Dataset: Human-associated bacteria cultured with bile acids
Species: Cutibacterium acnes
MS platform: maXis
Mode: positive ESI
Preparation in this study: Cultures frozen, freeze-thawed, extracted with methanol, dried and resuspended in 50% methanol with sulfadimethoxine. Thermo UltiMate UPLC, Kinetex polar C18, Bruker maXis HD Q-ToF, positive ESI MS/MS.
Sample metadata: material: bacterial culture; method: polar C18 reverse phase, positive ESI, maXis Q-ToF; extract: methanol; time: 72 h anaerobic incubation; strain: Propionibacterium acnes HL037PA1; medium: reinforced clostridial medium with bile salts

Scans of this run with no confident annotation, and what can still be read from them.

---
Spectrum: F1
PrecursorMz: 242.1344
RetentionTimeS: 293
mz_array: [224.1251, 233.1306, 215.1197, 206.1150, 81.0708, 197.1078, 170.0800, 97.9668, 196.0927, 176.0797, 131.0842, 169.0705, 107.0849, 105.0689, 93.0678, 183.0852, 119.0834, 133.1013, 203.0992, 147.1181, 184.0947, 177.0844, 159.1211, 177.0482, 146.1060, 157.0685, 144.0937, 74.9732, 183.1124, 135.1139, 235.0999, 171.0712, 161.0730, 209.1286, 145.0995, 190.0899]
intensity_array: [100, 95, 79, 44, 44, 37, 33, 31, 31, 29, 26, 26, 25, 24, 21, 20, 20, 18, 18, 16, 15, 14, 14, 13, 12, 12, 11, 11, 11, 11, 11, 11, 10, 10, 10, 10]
Precursor loses C2H6O to 196.0927. Low-mass fragments fit 81.0708 C6H9+. No formula scored well. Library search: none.

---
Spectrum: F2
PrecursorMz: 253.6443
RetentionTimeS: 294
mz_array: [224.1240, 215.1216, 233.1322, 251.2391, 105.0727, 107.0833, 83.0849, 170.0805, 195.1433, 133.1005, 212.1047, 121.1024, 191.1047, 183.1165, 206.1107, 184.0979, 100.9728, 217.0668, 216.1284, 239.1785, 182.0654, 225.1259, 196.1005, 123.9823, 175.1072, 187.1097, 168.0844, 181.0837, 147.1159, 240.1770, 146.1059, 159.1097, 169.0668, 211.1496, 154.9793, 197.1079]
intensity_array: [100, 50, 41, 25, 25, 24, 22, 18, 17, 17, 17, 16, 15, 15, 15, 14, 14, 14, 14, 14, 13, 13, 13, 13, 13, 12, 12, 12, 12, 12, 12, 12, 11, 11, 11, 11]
No formula scored well. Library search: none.

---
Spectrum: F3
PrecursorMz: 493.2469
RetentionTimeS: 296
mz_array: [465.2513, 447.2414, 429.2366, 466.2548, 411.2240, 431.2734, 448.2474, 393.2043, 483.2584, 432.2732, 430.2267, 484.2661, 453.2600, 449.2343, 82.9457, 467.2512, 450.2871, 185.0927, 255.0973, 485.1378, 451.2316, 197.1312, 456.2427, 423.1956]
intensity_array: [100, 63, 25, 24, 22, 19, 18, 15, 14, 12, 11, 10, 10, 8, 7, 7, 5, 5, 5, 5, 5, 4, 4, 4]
assignment: ["C26H33N4O4+ loss of CO", "C26H31N4O3+ loss of CH2O2", null, null, null, null, null, null, null, null, null, null, null, null, null, null, null, "C8H13N2O3+", "C11H15N2O5+", null, "C25H31N4O4+ loss of C2H2O", null, null, null]
Best ion formula, uncertain: C27H33N4O5+. A better scan would help confirm this. (p = 0.80)

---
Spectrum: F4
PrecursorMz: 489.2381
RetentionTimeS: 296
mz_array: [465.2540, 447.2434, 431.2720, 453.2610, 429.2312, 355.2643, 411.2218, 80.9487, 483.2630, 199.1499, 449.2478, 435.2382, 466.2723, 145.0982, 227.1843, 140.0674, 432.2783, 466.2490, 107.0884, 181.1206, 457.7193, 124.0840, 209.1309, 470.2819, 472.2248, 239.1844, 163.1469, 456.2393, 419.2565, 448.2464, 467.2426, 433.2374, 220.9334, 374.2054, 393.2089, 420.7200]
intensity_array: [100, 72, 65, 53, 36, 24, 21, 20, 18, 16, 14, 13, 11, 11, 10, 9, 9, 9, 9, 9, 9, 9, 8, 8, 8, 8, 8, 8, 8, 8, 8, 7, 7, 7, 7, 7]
Precursor loses HCl to 453.2610. No formula scored well. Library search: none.

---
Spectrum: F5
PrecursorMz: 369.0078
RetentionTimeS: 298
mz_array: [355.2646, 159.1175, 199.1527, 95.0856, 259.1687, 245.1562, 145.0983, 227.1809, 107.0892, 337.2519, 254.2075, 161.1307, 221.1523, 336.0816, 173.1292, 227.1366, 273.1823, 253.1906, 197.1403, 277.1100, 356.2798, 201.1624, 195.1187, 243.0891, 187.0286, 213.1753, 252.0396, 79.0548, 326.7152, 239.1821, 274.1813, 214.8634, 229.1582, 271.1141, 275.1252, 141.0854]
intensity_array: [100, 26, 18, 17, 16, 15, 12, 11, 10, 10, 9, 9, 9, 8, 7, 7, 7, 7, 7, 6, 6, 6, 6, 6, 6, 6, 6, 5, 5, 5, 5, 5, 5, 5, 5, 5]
Low-mass fragments fit 159.1175 C12H15+, 95.0856 C7H11+, 79.0548 C6H7+. No formula scored well. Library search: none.

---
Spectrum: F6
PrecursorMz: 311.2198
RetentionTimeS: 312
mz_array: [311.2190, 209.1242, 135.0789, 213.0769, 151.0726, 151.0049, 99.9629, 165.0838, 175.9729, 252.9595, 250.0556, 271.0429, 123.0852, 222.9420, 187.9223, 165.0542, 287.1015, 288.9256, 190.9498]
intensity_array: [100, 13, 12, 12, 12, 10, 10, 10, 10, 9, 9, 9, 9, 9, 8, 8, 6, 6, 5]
Best ion formula, uncertain: C16H32NaO4+. This ion alone may not settle the call.

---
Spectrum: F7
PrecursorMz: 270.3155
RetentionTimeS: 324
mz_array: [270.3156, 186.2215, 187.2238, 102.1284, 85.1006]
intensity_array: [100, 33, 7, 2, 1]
assignment: ["C18H40N+ precursor", "C12H28N+ loss of C6H12", null, "C6H16N+", "C6H13+"]
The ion is C18H40N+. Likely class: Organonitrogen compounds. A better scan would help confirm this. (p = 0.98)

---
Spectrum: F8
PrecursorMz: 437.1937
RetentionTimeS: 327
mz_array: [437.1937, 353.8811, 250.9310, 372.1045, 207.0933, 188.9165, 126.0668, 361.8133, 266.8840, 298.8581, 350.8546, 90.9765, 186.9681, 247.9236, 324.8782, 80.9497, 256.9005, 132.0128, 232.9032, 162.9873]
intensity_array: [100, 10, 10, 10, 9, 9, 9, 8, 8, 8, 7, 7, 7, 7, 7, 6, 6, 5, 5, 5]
Best ion formula, uncertain: C24H30NaO6+. A better scan would help confirm this.

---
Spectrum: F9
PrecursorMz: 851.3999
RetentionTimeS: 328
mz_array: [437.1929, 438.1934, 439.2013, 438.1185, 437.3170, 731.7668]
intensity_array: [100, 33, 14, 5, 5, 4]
assignment: ["C24H30NaO6+", null, "C31H28NaO+", null, null, null]
Best ion formula, uncertain: C48H60NaO12+. A better scan would help confirm this. (p = 0.71)

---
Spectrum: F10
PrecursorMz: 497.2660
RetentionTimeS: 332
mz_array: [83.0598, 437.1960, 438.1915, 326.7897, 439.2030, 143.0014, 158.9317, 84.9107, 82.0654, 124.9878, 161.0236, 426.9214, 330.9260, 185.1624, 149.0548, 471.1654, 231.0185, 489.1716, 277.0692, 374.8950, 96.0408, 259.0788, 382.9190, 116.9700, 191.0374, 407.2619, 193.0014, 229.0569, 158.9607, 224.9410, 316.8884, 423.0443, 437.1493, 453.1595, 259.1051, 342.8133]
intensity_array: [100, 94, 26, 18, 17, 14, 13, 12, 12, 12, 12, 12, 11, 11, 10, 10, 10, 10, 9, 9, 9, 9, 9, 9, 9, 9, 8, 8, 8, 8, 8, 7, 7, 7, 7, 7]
Precursor loses C3H9N to 438.1915. Low-mass fragments fit 83.0598 C4H7N2+, 82.0654 C5H8N+. No formula scored well. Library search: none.

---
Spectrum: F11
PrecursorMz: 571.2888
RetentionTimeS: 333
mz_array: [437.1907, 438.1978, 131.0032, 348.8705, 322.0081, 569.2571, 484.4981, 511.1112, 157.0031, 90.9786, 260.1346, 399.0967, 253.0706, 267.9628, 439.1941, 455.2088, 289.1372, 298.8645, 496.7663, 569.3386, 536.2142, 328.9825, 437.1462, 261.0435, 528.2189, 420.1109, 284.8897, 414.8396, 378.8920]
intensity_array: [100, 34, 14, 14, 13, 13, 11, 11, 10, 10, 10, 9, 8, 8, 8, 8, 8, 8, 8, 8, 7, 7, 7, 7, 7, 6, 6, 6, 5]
Best ion formula, uncertain: C32H43O9+. A better scan would help confirm this. Much of the strong signal is not assigned to this ion.

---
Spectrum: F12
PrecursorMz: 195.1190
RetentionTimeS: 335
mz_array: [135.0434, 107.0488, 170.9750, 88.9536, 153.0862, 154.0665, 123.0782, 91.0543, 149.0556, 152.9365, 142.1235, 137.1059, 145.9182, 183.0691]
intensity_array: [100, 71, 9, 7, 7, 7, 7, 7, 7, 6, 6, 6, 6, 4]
Low-mass fragments fit 91.0543 C7H7+. No formula scored well. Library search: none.

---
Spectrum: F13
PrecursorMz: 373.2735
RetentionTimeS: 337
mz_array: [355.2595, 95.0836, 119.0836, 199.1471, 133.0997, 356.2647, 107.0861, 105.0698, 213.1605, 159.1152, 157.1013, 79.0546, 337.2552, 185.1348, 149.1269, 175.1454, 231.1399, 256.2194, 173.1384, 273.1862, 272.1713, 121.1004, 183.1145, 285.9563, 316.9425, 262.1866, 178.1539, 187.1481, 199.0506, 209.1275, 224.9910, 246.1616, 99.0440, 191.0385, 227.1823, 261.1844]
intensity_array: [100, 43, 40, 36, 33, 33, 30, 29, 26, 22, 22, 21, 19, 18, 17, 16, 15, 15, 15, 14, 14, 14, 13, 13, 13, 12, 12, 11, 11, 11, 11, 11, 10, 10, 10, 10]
The ion is C24H37O3+. Much of the strong signal is not assigned to this ion.

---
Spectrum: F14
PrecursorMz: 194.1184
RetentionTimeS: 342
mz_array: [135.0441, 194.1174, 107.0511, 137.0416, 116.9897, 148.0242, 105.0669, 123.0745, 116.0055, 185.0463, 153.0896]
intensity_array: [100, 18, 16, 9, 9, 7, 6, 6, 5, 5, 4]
assignment: ["C8H7O2+ loss of C3H9N", "C11H16NO2+ precursor", null, null, null, null, null, null, null, null, null]
The ion is C11H16NO2+. A better scan would help confirm this. (p = 0.97)

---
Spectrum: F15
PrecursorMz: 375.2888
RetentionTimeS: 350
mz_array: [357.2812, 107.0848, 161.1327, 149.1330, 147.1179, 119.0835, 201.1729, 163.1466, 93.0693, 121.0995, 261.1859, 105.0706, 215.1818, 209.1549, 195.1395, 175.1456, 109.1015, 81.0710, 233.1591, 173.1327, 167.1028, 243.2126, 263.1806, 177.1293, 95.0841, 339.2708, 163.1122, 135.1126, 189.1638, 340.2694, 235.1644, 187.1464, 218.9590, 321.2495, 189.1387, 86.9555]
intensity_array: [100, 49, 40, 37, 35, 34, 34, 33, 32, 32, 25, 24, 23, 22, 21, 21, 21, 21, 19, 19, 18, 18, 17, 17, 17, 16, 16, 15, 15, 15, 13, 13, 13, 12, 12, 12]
The ion is C24H39O3+.

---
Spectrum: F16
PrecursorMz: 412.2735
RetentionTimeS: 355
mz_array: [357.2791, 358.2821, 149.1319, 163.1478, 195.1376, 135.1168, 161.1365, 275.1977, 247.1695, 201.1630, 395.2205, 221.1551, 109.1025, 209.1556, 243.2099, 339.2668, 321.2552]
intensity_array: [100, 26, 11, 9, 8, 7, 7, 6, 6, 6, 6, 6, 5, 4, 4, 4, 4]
Low-mass fragments fit 163.1478 C12H19+, 149.1319 C11H17+, 135.1168 C10H15+. No formula scored well. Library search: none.
